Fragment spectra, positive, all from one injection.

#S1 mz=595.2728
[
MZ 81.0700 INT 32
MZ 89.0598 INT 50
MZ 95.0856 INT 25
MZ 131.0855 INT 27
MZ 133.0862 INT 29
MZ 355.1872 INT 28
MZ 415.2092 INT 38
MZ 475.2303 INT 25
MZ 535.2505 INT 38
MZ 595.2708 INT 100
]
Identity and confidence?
Mass differences fit C2H4O2 to 535.2505, C6H12O6 to 415.2092. Small ions: 133.0862 C6H13O3+, 131.0855 C10H11+, 95.0856 C7H11+, 89.0598 C4H9O2+, 81.0700 C6H9+. Commonly read as 133.0862 (polyethylene glycol unit), 89.0598 (polyethylene glycol unit), though other structures fit. It comes off at 5.7 min.

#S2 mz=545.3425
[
MZ 67.0545 INT 18 (C5H7+)
MZ 69.0702 INT 18 (C5H9+)
MZ 81.0700 INT 40 (C6H9+)
MZ 95.0855 INT 41 (C7H11+)
MZ 109.1012 INT 28 (C8H13+)
MZ 121.1012 INT 24 (C9H13+)
MZ 151.0753 INT 31 (C9H11O2+)
MZ 231.0319 INT 20
MZ 251.2005 INT 33 (C16H27O2+)
MZ 545.3479 INT 100 (C30H50NaO7+ (precursor))
]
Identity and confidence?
Tentative composition C30H50NaO7+. Another ion of the same compound would help confirm this. It comes off at 5.6 min.

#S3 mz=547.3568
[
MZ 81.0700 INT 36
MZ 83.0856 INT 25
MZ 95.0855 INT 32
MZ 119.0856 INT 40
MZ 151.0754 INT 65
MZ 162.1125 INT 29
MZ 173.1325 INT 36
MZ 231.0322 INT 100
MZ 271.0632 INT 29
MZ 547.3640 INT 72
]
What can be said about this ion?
Tentative formulas, best first: C31H51N2O4S+, score 0.19. Small ions: 173.1325 C13H17+, 162.1125 C7H16NO3+, 119.0856 C9H11+, 95.0855 C7H11+, 83.0856 C6H11+, 81.0700 C6H9+. It comes off at 5.5 min.

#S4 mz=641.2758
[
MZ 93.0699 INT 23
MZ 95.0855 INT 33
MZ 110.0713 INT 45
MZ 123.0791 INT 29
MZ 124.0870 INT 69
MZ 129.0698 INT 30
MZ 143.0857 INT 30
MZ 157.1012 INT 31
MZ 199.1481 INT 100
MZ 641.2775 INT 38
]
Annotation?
Small ions: 157.1012 C12H13+, 143.0857 C11H11+, 129.0698 C10H9+, 124.0870 C6H10N3+, 110.0713 C5H8N3+, 95.0855 C7H11+, 93.0699 C7H9+. Commonly read as 110.0713 (histidine immonium), though other structures fit. It comes off at 5.6 min.

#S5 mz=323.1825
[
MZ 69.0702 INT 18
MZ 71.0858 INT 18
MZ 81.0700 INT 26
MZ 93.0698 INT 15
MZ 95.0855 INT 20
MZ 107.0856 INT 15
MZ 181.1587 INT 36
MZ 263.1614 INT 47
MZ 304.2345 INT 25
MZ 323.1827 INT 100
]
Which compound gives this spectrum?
Mass differences fit C2H4O2 to 263.1614. Small ions: 107.0856 C8H11+, 95.0855 C7H11+, 93.0698 C7H9+, 81.0700 C6H9+, 71.0858 C5H11+, 69.0702 C5H9+. It comes off at 5.7 min.

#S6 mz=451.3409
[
MZ 81.0700 INT 18 (C6H9+)
MZ 85.0649 INT 12 (C5H9O+)
MZ 95.0855 INT 13 (C7H11+)
MZ 99.0804 INT 11 (C6H11O+)
MZ 109.1012 INT 9 (C8H13+)
MZ 137.0597 INT 41 (C8H9O2+)
MZ 149.1325 INT 9 (C11H17+)
MZ 163.0753 INT 9 (C10H11O2+)
MZ 177.0910 INT 100 (C11H13O2+)
MZ 191.1066 INT 16 (C12H15O2+)
]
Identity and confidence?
Tentative composition C27H47O5+. It comes off at 5.7 min.

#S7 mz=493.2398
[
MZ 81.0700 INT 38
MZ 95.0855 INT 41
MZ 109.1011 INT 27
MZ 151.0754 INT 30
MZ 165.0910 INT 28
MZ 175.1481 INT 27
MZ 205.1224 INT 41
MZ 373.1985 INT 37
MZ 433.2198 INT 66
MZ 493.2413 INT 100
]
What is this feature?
Tentative formulas, best first: C21H37N2O11+, score 0.19. Mass differences fit C2H4O2 to 433.2198. Small ions: 109.1011 C8H13+, 95.0855 C7H11+, 81.0700 C6H9+. It comes off at 5.5 min.

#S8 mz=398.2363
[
MZ 81.0700 INT 55 (C6H9+)
MZ 91.0542 INT 38 (C7H7+)
MZ 95.0855 INT 48 (C7H11+)
MZ 105.0699 INT 58 (C8H9+)
MZ 119.0855 INT 64 (C9H11+)
MZ 122.0270 INT 54 (C3H8NO2S+)
MZ 133.1011 INT 56 (C10H13+)
MZ 147.1169 INT 46 (C11H15+)
MZ 189.1637 INT 100 (C14H21+)
MZ 357.2787 INT 44
]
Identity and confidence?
The ion is C21H36NO4S+. This scan alone may not settle the call. It comes off at 5.6 min.

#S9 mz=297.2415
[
MZ 57.0703 INT 49 (C4H9+)
MZ 67.0546 INT 52 (C5H7+)
MZ 71.0858 INT 47 (C5H11+)
MZ 81.0700 INT 77 (C6H9+)
MZ 93.0699 INT 44 (C7H9+)
MZ 95.0855 INT 53 (C7H11+)
MZ 121.1012 INT 100 (C9H13+)
MZ 135.1167 INT 47 (C10H15+)
MZ 141.1273 INT 43 (C9H17O+)
MZ 279.2314 INT 41 (C18H31O2+ (loss of H2O))
]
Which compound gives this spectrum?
A weak lead: FA 18:1;O2, C18H34O4, [M+H-H2O]+. It comes off at 5.8 min.

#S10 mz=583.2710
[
MZ 119.0855 INT 30 (C9H11+)
MZ 131.0855 INT 30 (C10H11+)
MZ 145.1012 INT 44 (C11H13+)
MZ 159.1169 INT 36 (C12H15+)
MZ 165.0910 INT 68 (C10H13O2+)
MZ 201.1637 INT 43 (C15H21+)
MZ 523.2501 INT 46 (C25H40NaO10+ (loss of C2H4O2))
MZ 546.3611 INT 100
MZ 547.3646 INT 59
MZ 583.2718 INT 77 (C27H44NaO12+ (precursor))
]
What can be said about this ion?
Likely formula C27H44O12 ([M+Na]+, ion C27H44NaO12+). Another ion of the same compound would help confirm this. It comes off at 5.8 min.

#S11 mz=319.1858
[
MZ 56.0500 INT 31 (C3H6N+)
MZ 81.0700 INT 32 (C6H9+)
MZ 83.0493 INT 32 (C5H7O+)
MZ 84.0445 INT 68 (C4H6NO+)
MZ 107.0855 INT 30 (C8H11+)
MZ 122.1090 INT 30
MZ 123.1168 INT 100 (C9H15+)
MZ 125.0961 INT 46 (C8H13O+)
MZ 163.1481 INT 30 (C12H19+)
MZ 181.1587 INT 39 (C12H21O+)
]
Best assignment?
Likely formula C14H23NO6 ([M+NH4]+, ion C14H27N2O6+). Class: Fatty Acyls. Another ion of the same compound would help confirm this. It comes off at 5.5 min.

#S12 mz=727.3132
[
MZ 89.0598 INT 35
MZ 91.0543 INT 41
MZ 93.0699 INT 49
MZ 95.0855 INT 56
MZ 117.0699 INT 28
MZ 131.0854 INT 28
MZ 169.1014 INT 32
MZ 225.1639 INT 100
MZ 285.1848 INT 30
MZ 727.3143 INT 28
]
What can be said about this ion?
Tentative formulas, best first: C30H51N2O18+, score 0.74; C35H51O16+, score 0.08. If C30H51N2O18+: fragment formulas: 285.1848 C19H25O2+, 225.1639 C17H21+, 169.1014 C13H13+, 131.0854 C10H11+, 117.0699 C9H9+, 95.0855 C7H11+, 93.0699 C7H9+, 91.0543 C7H7+, 89.0598 C4H9O2+. It comes off at 5.8 min.

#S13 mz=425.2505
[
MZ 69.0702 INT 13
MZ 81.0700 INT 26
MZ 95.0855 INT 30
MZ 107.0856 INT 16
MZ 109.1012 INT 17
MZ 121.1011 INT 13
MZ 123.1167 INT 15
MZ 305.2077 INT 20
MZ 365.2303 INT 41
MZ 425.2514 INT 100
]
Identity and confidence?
Mass differences fit C2H4O2 to 365.2303. Small ions: 123.1167 C9H15+, 121.1011 C9H13+, 109.1012 C8H13+, 107.0856 C8H11+, 95.0855 C7H11+, 81.0700 C6H9+, 69.0702 C5H9+. It comes off at 5.9 min.

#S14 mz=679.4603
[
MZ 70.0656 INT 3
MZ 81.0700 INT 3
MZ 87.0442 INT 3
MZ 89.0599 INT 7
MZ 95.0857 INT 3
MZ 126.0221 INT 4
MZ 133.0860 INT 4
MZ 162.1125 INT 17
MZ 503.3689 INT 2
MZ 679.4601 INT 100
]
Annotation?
Small ions: 162.1125 C7H16NO3+, 133.0860 C6H13O3+, 95.0857 C7H11+, 89.0599 C4H9O2+, 87.0442 C4H7O2+, 81.0700 C6H9+, 70.0656 C4H8N+. Commonly read as 133.0860 (polyethylene glycol unit), 89.0599 (polyethylene glycol unit), 70.0656 (proline immonium), though other structures fit. It comes off at 5.5 min.

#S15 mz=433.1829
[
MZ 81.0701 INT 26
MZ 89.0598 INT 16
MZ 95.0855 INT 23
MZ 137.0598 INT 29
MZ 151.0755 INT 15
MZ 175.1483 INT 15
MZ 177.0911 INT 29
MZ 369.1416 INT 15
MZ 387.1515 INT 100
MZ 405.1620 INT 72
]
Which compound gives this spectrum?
Tentative formulas, best first: C18H29N2O10+, score 0.10. Small ions: 95.0855 C7H11+, 89.0598 C4H9O2+, 81.0701 C6H9+. Commonly read as 89.0598 (polyethylene glycol unit), though other structures fit. It comes off at 5.7 min.

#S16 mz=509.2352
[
MZ 69.0702 INT 33 (C5H9+)
MZ 81.0700 INT 49 (C6H9+)
MZ 93.0699 INT 27 (C7H9+)
MZ 95.0855 INT 45 (C7H11+)
MZ 109.1012 INT 33 (C8H13+)
MZ 121.1012 INT 28 (C9H13+)
MZ 205.1224 INT 32 (C13H17O2+)
MZ 389.1933 INT 34 (C20H30NaO6+)
MZ 449.2135 INT 36 (C22H34NaO8+ (loss of C2H4O2))
MZ 509.2350 INT 100 (C24H38NaO10+ (precursor))
]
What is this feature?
Likely formula C24H38O10 ([M+Na]+, ion C24H38NaO10+). It comes off at 5.6 min.

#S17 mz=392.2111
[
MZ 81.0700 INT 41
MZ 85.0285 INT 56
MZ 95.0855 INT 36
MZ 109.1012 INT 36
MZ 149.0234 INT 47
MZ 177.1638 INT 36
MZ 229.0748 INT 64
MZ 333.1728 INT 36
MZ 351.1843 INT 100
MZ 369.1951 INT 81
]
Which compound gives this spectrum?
Small ions: 109.1012 C8H13+, 95.0855 C7H11+, 85.0285 C4H5O2+, 81.0700 C6H9+. It comes off at 5.5 min.

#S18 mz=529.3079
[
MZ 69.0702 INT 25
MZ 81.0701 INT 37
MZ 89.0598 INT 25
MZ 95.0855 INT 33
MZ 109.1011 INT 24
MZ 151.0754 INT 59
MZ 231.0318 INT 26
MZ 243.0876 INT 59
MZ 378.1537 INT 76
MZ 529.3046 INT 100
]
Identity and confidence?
Small ions: 109.1011 C8H13+, 95.0855 C7H11+, 89.0598 C4H9O2+, 81.0701 C6H9+, 69.0702 C5H9+. Commonly read as 89.0598 (polyethylene glycol unit), though other structures fit. It comes off at 5.8 min.

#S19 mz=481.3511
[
MZ 69.0702 INT 46 (C5H9+)
MZ 81.0700 INT 100 (C6H9+)
MZ 95.0856 INT 93 (C7H11+)
MZ 109.1013 INT 81 (C8H13+)
MZ 121.1011 INT 52 (C9H13+)
MZ 151.0754 INT 79 (C9H11O2+)
MZ 161.1326 INT 73 (C12H17+)
MZ 165.0910 INT 49 (C10H13O2+)
MZ 191.1068 INT 56 (C12H15O2+)
MZ 421.2172 INT 62
]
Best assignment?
Likely formula C28H48O6 ([M+H]+, ion C28H49O6+). It comes off at 5.7 min.

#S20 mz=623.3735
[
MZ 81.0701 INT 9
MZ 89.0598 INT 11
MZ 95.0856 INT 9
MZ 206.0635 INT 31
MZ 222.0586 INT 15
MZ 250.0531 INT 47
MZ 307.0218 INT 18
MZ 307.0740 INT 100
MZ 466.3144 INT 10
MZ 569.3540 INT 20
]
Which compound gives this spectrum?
Small ions: 95.0856 C7H11+, 89.0598 C4H9O2+, 81.0701 C6H9+. It comes off at 5.6 min.

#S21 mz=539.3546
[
MZ 57.0340 INT 46 (C3H5O+)
MZ 59.0496 INT 15 (C3H7O+)
MZ 81.0700 INT 13 (C6H9+)
MZ 89.0598 INT 11
MZ 95.0856 INT 9 (C7H11+)
MZ 99.0804 INT 11 (C6H11O+)
MZ 115.0754 INT 9 (C6H11O2+)
MZ 157.1223 INT 21 (C9H17O2+)
MZ 165.0910 INT 7 (C10H13O2+)
MZ 539.3564 INT 100 (C28H52NaO8+ (precursor))
]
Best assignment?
Tentatively Mono(2-ethylhexyl) adipate, CCCCC(CC)COC(=O)CCCCC(=O)O or a related isomer (C14H26O4, [2M+Na]+). Another ion of the same compound would help confirm this. It comes off at 5.8 min.

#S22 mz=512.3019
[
MZ 81.0700 INT 10 (C6H9+)
MZ 95.0855 INT 9 (C7H11+)
MZ 126.0220 INT 49 (C2H8NO3S+)
MZ 151.0754 INT 100 (C9H11O2+)
MZ 165.0911 INT 8 (C10H13O2+)
MZ 175.1118 INT 9 (C12H15O+)
MZ 189.1274 INT 7 (C13H17O+)
MZ 191.1066 INT 15 (C12H15O2+)
MZ 205.1225 INT 7 (C13H17O2+)
MZ 231.0323 INT 9 (C9H11O5S+)
]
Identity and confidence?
Likely formula C27H45NO6S ([M+H]+, ion C27H46NO6S+). It comes off at 5.6 min.
Possible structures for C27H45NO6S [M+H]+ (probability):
Cc1c(O)cc2c(c1C)OC(C)(CCCC(C)CCCC(C)CCC(=O)NCCS(=O)(=O)O)CC2 (in silico): 17%
not listed: 83%

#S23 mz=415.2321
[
MZ 69.0702 INT 16 (C5H9+)
MZ 81.0700 INT 13 (C6H9+)
MZ 91.0542 INT 13 (C7H7+)
MZ 95.0855 INT 13 (C7H11+)
MZ 105.0699 INT 22 (C8H9+)
MZ 119.0855 INT 54 (C9H11+)
MZ 133.1011 INT 29 (C10H13+)
MZ 147.1168 INT 13 (C11H15+)
MZ 175.1481 INT 100 (C13H19+)
MZ 177.0910 INT 9 (C11H13O2+)
]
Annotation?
Likely formula C21H34O8 ([M+H]+, ion C21H35O8+). It comes off at 5.7 min.
Possible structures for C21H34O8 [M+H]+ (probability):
CC(=O)OC(C)C=CC1=C(C)CC(OC2OC(CO)C(O)C(O)C2O)CC1(C)C (in silico): 11%
not listed: 89%

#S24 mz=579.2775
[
MZ 81.0701 INT 45 (C6H9+)
MZ 95.0855 INT 38 (C7H11+)
MZ 119.0855 INT 39 (C9H11+)
MZ 131.0855 INT 39 (C10H11+)
MZ 145.1012 INT 37 (C11H13+)
MZ 201.1637 INT 44 (C15H21+)
MZ 399.2144 INT 38 (C22H32NaO5+)
MZ 459.2356 INT 46
MZ 519.2565 INT 61 (C26H40NaO9+ (loss of C2H4O2))
MZ 579.2748 INT 100 (C28H44NaO11+ (precursor))
]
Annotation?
Tentative composition C28H44NaO11+. It comes off at 5.7 min.

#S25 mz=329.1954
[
MZ 55.0547 INT 9 (C4H7+)
MZ 69.0702 INT 9 (C5H9+)
MZ 79.0544 INT 30 (C6H7+)
MZ 81.0700 INT 14 (C6H9+)
MZ 83.0856 INT 7 (C6H11+)
MZ 93.0699 INT 52 (C7H9+)
MZ 107.0855 INT 75 (C8H11+)
MZ 121.1012 INT 26 (C9H13+)
MZ 149.1325 INT 100 (C11H17+)
MZ 150.1358 INT 7
]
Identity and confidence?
Likely formula C17H28O6 ([M+H]+, ion C17H29O6+). Class: Carboxylic acids and derivatives. It comes off at 5.5 min.

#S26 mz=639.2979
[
MZ 89.0597 INT 46 (C4H9O2+)
MZ 93.0698 INT 39 (C7H9+)
MZ 95.0855 INT 51 (C7H11+)
MZ 131.0855 INT 42 (C10H11+)
MZ 145.1012 INT 50 (C11H13+)
MZ 157.1013 INT 42 (C12H13+)
MZ 183.1169 INT 43 (C14H15+)
MZ 199.1480 INT 100 (C15H19+)
MZ 579.2776 INT 55 (C28H44NaO11+ (loss of C2H4O2))
MZ 639.2971 INT 100 (C30H48NaO13+ (precursor))
]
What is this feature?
Likely formula C30H48O13 ([M+Na]+, ion C30H48NaO13+). Another ion of the same compound would help confirm this. It comes off at 5.6 min.

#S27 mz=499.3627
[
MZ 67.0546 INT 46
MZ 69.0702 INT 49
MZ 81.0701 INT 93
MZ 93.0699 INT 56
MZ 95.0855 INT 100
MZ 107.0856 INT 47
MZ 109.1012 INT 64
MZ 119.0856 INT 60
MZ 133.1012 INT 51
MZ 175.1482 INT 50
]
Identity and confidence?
Tentative formulas, best first: C28H51O7+, score 0.85. If right, neutral C28H50O7, [M+H]+. If C28H51O7+: main product ions: 175.1482 C13H19+, 133.1012 C10H13+, 119.0856 C9H11+, 109.1012 C8H13+, 107.0856 C8H11+, 95.0855 C7H11+, 93.0699 C7H9+, 81.0701 C6H9+, 69.0702 C5H9+, 67.0546 C5H7+. It comes off at 5.8 min.

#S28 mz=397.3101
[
MZ 69.0702 INT 39 (C5H9+ (*CC=C(C)C))
MZ 81.0700 INT 73 (C6H9+)
MZ 95.0855 INT 71 (C7H11+)
MZ 109.1012 INT 52 (C8H13+)
MZ 119.0855 INT 41 (C9H11+)
MZ 137.0597 INT 100 (C8H9O2+)
MZ 177.0910 INT 72 (C11H13O2+ (*C1(C)CCc2cc(O)cc(C)c2O1))
MZ 189.1637 INT 45 (C14H21+)
MZ 357.1478 INT 42
MZ 397.3097 INT 50 (C27H41O2+ (precursor))
]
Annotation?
Likely delta-Tocotrienol, CC(C)=CCCC(C)=CCCC(C)=CCCC1(C)CCc2cc(O)cc(C)c2O1 (C27H40O2, [M+H]+). Class: Prenol lipids. It comes off at 5.6 min.
Possible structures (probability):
delta-Tocotrienol, CC(C)=CCCC(C)=CCCC(C)=CCCC1(C)CCc2cc(O)cc(C)c2O1 as [M+H]+: 77%
CC(C)=CCCC(C)=CCCC(C)=CCCC(C)(O)CCc1cc(O)cc(C)c1O as [M+H-H2O]+: 4%
not listed: 19%

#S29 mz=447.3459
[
MZ 69.0701 INT 6 (C5H9+)
MZ 81.0700 INT 14 (C6H9+)
MZ 95.0854 INT 14 (C7H11+)
MZ 109.1012 INT 11 (C8H13+)
MZ 123.1167 INT 7 (C9H15+)
MZ 151.0753 INT 100 (C9H11O2+)
MZ 177.0910 INT 11 (C11H13O2+)
MZ 191.1066 INT 96 (C12H15O2+)
MZ 192.1100 INT 6
MZ 205.1223 INT 16 (C13H17O2+)
]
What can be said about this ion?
Tentatively 13'-Carboxy-gamma-tocopherol, Cc1c(O)cc2c(c1C)OC(C)(CCCC(C)CCCC(C)CCCC(C)C(=O)O)CC2 or a related isomer (C28H46O4, [M+H]+). Class: Prenol lipids. It comes off at 5.6 min.
Possible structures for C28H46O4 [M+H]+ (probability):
13'-Carboxy-gamma-tocopherol, Cc1c(O)cc2c(c1C)OC(C)(CCCC(C)CCCC(C)CCCC(C)C(=O)O)CC2: 53%
CC1=C(C)C(=O)C(CCC(C)CCCC(C)CCCC(C)CCCC(C)C(=O)O)=CC1=O: 7%
COc1cc(C)c2c(c1)CCC(C)(CCCC(C)CCCC(C)CCCC(C)C(=O)O)O2: 3%
not listed: 37%

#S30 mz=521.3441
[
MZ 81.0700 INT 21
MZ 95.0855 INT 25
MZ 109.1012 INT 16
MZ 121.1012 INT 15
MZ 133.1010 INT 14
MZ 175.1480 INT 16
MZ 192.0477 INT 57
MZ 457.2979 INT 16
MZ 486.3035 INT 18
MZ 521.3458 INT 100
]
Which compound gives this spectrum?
Small ions: 133.1010 C10H13+, 121.1012 C9H13+, 109.1012 C8H13+, 95.0855 C7H11+, 81.0700 C6H9+. It comes off at 5.7 min.

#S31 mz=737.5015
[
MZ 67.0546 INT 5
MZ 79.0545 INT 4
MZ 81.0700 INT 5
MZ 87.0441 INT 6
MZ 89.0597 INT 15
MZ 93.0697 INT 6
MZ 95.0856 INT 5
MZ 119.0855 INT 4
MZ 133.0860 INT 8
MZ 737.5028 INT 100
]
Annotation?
Small ions: 133.0860 C6H13O3+, 119.0855 C9H11+, 95.0856 C7H11+, 93.0697 C7H9+, 89.0597 C4H9O2+, 87.0441 C4H7O2+, 81.0700 C6H9+, 79.0545 C6H7+, 67.0546 C5H7+. Commonly read as 133.0860 (polyethylene glycol unit), 89.0597 (polyethylene glycol unit), though other structures fit. It comes off at 5.8 min.

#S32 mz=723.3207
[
MZ 81.0702 INT 60 (C6H9+)
MZ 89.0598 INT 97 (C4H9O2+)
MZ 91.0542 INT 62 (C7H7+)
MZ 95.0855 INT 100 (C7H11+)
MZ 131.0853 INT 54 (C10H11+)
MZ 145.1012 INT 68 (C11H13+)
MZ 155.0853 INT 55 (C12H11+)
MZ 281.1896 INT 72 (C20H25O+)
MZ 357.2795 INT 53 (C24H37O2+)
MZ 723.3182 INT 54 (C34H52NaO15+ (precursor))
]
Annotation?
Likely formula C34H52O15 ([M+Na]+, ion C34H52NaO15+). Another ion of the same compound would help confirm this. It comes off at 5.7 min.

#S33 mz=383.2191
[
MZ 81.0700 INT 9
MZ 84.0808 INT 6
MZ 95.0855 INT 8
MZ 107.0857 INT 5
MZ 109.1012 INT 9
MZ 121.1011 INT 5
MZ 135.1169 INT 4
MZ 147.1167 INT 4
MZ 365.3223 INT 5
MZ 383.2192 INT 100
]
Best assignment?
Small ions: 147.1167 C11H15+, 135.1169 C10H15+, 121.1011 C9H13+, 109.1012 C8H13+, 107.0857 C8H11+, 95.0855 C7H11+, 84.0808 C5H10N+, 81.0700 C6H9+. Commonly read as 84.0808 (lysine or pipecolate immonium), though other structures fit. It comes off at 5.8 min.

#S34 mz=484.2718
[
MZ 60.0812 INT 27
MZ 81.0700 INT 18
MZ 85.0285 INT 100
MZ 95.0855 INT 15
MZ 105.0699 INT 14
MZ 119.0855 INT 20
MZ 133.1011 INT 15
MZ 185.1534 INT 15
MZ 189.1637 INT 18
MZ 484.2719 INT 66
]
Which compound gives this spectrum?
Tentative formulas, best first: C25H42NO6S+, score 0.85. If C25H42NO6S+: peaks explained: 189.1637 C14H21+, 185.1534 C11H21O2+, 133.1011 C10H13+, 119.0855 C9H11+, 105.0699 C8H9+, 95.0855 C7H11+, 85.0285 C4H5O2+, 81.0700 C6H9+, 60.0812 C3H10N+. It comes off at 5.5 min.

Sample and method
Sample origin: Homo sapiens
Acquired on: Q Exactive
Study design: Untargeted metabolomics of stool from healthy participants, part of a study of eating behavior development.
Material: stool
Clinical group: healthy
Method: C18 RP-UHPLC, Q Exactive, positive mode
Extract: ethanol-water (9:1)
Project: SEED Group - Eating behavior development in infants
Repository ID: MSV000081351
